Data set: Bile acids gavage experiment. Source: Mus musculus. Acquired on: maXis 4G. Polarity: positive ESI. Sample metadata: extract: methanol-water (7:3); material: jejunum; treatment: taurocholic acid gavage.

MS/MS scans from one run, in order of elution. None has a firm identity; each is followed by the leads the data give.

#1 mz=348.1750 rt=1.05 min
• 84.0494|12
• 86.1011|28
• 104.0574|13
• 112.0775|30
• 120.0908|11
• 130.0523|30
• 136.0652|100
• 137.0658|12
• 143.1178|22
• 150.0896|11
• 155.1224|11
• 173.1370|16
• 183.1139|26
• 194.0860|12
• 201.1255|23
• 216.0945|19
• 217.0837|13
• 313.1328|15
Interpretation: Unknown.

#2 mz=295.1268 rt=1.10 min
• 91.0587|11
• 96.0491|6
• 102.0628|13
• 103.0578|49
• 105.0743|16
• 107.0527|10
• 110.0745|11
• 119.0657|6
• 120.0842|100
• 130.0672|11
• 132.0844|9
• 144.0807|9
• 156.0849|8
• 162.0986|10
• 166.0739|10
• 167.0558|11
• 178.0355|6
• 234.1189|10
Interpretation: The ion is C14H19N2O5+. Some main peaks are unassigned, so the spectrum may be mixed.

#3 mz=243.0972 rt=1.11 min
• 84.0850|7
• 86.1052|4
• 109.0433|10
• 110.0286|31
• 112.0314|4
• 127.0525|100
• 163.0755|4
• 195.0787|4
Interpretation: Tentative composition C10H15N2O5+. A better scan would help confirm this. Some main peaks are unassigned, so the spectrum may be mixed.

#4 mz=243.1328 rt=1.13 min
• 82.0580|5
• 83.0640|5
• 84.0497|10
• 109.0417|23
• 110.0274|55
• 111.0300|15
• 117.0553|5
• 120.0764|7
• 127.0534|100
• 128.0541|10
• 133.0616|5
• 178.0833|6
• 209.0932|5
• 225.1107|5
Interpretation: Tentative composition C11H19N2O4+. Another ion of the same compound would help confirm this. Some main peaks are unassigned, so the spectrum may be mixed.

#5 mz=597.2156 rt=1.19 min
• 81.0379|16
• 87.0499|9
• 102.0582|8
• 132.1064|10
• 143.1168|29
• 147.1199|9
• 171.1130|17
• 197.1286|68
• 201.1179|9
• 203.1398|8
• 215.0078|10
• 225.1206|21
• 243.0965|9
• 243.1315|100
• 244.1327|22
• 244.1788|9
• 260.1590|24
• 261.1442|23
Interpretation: Low-mass fragments fit 171.1130 C8H15N2O2+.

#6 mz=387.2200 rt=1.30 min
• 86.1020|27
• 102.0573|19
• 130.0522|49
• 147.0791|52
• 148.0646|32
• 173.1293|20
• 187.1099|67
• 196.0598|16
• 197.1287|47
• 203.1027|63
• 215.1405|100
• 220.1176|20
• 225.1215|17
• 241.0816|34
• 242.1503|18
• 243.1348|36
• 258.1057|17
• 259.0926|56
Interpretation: Not annotated.

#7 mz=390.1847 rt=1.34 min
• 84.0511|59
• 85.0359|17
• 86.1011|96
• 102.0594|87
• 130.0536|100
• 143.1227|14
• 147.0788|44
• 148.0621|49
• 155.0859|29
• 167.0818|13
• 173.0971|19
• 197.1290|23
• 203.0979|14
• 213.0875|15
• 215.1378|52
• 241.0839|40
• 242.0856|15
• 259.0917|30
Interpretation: Tentative composition C16H28N3O8+.

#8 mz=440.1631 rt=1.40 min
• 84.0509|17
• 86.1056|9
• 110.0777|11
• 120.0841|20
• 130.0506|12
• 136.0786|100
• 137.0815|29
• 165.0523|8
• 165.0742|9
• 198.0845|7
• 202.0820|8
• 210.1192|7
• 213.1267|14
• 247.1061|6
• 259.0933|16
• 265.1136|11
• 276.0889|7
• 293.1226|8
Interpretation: Low-mass fragments fit 130.0506 C5H8NO3+.

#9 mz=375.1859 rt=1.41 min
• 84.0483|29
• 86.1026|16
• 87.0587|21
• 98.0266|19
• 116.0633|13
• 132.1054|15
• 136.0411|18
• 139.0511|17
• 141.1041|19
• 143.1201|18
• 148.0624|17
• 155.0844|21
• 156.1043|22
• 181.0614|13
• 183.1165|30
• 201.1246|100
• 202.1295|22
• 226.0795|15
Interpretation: Tentative composition C15H27N4O7+. The call may need more than this one scan.

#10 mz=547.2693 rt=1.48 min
• 86.1043|32
• 157.1364|64
• 159.0775|21 [C6H11N2O3+]
• 173.0942|16 [C10H11N3+•]
• 177.0852|25
• 185.1314|53
• 187.0701|81 [C5H9N5O3+•]
• 201.0858|45 [C6H11N5O3+•]
• 217.0783|24
• 230.1192|25
• 242.1484|56 [C9H18N6O2+•]
• 258.1076|100
• 270.1037|17
• 315.1586|14
• 329.1395|66
• 343.1929|20 [C10H27N6O7+]
• 363.1481|19 [C8H23N6O10+]
• 371.1931|32
Interpretation: Tentative composition C22H39N6O10+. Estimated probability 0.59.
Ranked candidates for C22H38N6O10 [M+H]+: 0.12 CC(C)CC(N)C(=O)NC(C)C(=O)NCC(=O)NC(CCC(=O)O)C(=O)NCC(=O)NC(C(=O)O)C(C)O (in silico); 0.88 not listed

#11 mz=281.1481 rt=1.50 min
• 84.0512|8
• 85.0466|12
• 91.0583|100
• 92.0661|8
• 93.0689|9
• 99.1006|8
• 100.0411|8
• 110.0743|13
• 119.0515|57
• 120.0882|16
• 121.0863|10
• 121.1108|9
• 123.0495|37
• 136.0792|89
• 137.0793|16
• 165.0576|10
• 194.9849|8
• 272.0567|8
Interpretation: Likely formula C14H20N2O4 ([M+H]+, ion C14H21N2O4+). Some main peaks are unassigned, so the spectrum may be mixed.

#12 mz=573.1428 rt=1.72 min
• 95.0294|7
• 97.0327|34
• 112.0549|52
• 129.1066|8
• 136.0637|100
• 137.0672|7
• 147.0825|5
• 171.1146|5
• 183.1148|9 [C7H20O3P+]
• 213.0904|5
• 217.1187|6 [C9H17N2O4+]
• 226.0803|7
• 232.0820|7
• 244.1299|7
• 348.0687|69
• 349.0709|11
• 444.0914|6
• 462.1252|7
Interpretation: [M+H]+ of C19H25N8O11P; probably CpA, Nc1ccn(C2OC(CO)C(OP(=O)(O)OCC3OC(n4cnc5c(N)ncnc54)C(O)C3O)C2O)c(=O)n1 or a near isomer. Estimated probability 0.76.
Ranked candidates for C19H25N8O11P [M+H]+: 0.23 Nc1ccn(C2OC(COP(=O)(O)OC3C(O)C(CO)OC3n3cnc4c(N)ncnc43)C(O)C2O)c(=O)n1; 0.20 CpA, Nc1ccn(C2OC(CO)C(OP(=O)(O)OCC3OC(n4cnc5c(N)ncnc54)C(O)C3O)C2O)c(=O)n1; 0.14 Nc1ccn(C2OC(COP(=O)(O)OC3C(CO)OC(n4cnc5c(N)ncnc54)C3O)C(O)C2O)c(=O)n1; 0.05 Nc1ccn(C2OC(CO)C(O)C2OP(=O)(O)OCC2OC(n3cnc4c(N)ncnc43)C(O)C2O)c(=O)n1; 0.03 Nc1ccn(C2OC(CO)C(C(OP(=O)(O)O)C3OC(n4cnc5c(N)ncnc54)C(O)C3O)C2O)c(=O)n1; 0.35 not listed

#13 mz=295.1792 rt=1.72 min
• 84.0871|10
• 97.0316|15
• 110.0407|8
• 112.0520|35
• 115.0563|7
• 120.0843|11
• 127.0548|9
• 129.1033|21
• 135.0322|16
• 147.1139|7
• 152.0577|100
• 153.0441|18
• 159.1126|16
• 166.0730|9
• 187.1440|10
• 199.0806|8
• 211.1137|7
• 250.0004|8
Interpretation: Low-mass fragments fit 127.0548 C10H7+.

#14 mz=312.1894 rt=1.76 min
• 91.0598|8
• 98.0623|23
• 112.0954|8
• 113.9704|6
• 123.0496|10
• 126.0576|9
• 136.0731|10
• 147.1204|7
• 155.0679|7
• 165.0594|7
• 169.1379|9
• 170.0976|8
• 183.9977|7
• 206.9312|6
• 213.1229|11 [C10H17N2O3+ loss of C5H9NO]
• 215.1383|100 [C10H19N2O3+ loss of C5H7NO]
• 216.1453|12
• 233.0470|6
Interpretation: Tentative composition C15H26N3O4+. Estimated probability 0.59.
Ranked candidates for C15H25N3O4 [M+H]+: 0.23 Pro-Pro-Val, CC(C)C(NC(=O)C1CCCN1C(=O)C1CCCN1)C(=O)O; 0.03 CCC(NC(=O)C1CCCN1C(=O)C1CCCN1)C(=O)OC (in silico); 0.74 not listed

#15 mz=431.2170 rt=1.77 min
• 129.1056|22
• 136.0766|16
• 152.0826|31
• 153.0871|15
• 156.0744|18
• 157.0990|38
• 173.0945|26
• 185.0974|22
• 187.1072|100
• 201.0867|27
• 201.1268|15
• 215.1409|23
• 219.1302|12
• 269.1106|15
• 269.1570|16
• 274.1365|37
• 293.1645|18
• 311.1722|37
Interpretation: Low-mass fragments fit 136.0766 C8H10NO+. Possible markers: 136.0766 (tyrosine immonium).

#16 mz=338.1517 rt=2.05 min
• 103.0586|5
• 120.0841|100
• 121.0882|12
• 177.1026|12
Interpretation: Tentative formulas, best first: C16H24N3O3S+ (83% of fragment height). If right, neutral C16H23N3O3S, [M+H]+. Under C16H24N3O3S+: main product ions: 177.1026 C10H13N2O+, 120.0841 C5H14NS+, 103.0586 C5H11S+.

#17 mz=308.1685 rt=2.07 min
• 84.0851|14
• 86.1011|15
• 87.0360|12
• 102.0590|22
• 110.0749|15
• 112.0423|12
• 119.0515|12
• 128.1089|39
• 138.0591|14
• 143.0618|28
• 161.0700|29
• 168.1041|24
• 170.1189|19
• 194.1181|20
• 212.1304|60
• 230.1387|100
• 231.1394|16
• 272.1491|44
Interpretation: The ion is C13H26NO7+. A better scan would help confirm this. Some main peaks are unassigned, so the spectrum may be mixed.

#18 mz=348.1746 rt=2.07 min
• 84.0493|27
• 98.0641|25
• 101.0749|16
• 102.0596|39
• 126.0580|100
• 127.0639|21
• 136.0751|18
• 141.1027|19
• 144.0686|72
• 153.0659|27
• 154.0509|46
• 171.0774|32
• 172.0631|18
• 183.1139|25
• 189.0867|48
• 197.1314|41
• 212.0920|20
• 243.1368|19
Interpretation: Tentative composition C14H26N3O7+. The call may need more than this one scan.

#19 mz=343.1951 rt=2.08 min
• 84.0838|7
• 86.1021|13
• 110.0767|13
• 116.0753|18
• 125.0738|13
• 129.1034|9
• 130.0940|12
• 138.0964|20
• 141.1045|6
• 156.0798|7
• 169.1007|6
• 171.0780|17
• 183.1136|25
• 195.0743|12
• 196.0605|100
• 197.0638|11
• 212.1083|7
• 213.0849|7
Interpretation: Tentative composition C15H27N4O5+. The call may need more than this one scan.

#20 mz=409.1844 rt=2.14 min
• 118.0688|5
• 144.0830|13
• 146.0621|43
• 147.0663|4
• 159.0937|5
• 188.0716|100 [C11H10NO2+]
• 189.0745|11
• 205.0969|6 [C11H13N2O2+]
Interpretation: Likely formula C22H24N4O4 ([M+H]+, ion C22H25N4O4+). A better scan would help confirm this. Estimated probability 0.81.

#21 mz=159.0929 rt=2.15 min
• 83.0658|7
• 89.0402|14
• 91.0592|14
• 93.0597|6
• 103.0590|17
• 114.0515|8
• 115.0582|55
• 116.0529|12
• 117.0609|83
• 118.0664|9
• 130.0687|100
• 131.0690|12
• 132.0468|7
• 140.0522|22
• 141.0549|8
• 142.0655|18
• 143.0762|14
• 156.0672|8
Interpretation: Likely formula C10H10N2 ([M+H]+, ion C10H11N2+). Some main peaks are unassigned, so the spectrum may be mixed.

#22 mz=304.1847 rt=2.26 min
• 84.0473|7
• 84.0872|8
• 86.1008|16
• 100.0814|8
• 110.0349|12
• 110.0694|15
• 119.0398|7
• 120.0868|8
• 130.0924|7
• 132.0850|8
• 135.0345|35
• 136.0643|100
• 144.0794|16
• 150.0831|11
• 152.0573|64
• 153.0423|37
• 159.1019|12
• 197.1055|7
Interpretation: No confident match or formula.

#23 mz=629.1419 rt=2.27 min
• 97.0329|49
• 116.0706|9 [C5H10NO2+]
• 138.0539|10
• 143.1234|12
• 152.0593|100
• 153.0596|11
• 181.0513|18
• 188.0716|17 [C11H10NO2+]
• 189.0814|8
• 213.0869|10
• 213.1235|8
• 224.1473|8
• 243.1104|8
• 244.1349|13
• 302.1653|8
• 309.0402|12
• 399.1868|8
• 478.0933|26
Interpretation: [M+H]+ of C20H25N10O12P; a weak lead is Nc1nc2c(ncn2C2OC(CO)C(OP(=O)(O)OC3C(CO)OC(n4cnc5c(=O)[nH]c(N)nc54)C3O)C2O)c(=O)[nH]1 or something close to it. Class: Purine nucleotides. Estimated probability 0.50.
Ranked candidates for C20H25N10O12P [M+H]+: 0.30 Nc1nc2c(ncn2C2OC(COP(=O)(O)OC3C(CO)OC(n4cnc5c(=O)[nH]c(N)nc54)C3O)C(O)C2O)c(=O)[nH]1; 0.18 Nc1nc2c(ncn2C2OC(COP(=O)(O)OC3C(O)C(CO)OC3n3cnc4c(=O)[nH]c(N)nc43)C(O)C2O)c(=O)[nH]1; 0.14 Nc1nc2c(ncn2C2OC(COP(=O)(O)OCC3OC(n4cnc5c(=O)[nH]c(N)nc54)C(O)C3O)C(O)C2O)c(=O)[nH]1; 0.03 Nc1nc2c(ncn2C2OC(CO)C(OP(=O)(O)OC3C(CO)OC(n4cnc5c(=O)[nH]c(N)nc54)C3O)C2O)c(=O)[nH]1; 0.35 not listed

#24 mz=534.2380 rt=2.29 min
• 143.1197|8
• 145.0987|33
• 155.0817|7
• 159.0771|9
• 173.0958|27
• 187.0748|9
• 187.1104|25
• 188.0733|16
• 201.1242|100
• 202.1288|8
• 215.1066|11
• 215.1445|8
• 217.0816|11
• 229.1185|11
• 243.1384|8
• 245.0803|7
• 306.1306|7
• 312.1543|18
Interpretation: Low-mass fragments fit 155.0817 C7H11N2O2+.

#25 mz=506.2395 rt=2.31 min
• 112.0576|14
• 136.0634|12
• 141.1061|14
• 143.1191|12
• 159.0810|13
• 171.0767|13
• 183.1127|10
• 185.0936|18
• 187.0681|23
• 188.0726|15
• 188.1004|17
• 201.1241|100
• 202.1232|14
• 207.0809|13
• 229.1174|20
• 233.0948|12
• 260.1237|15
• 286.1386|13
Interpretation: Low-mass fragments fit 171.0767 C7H11N2O3+.
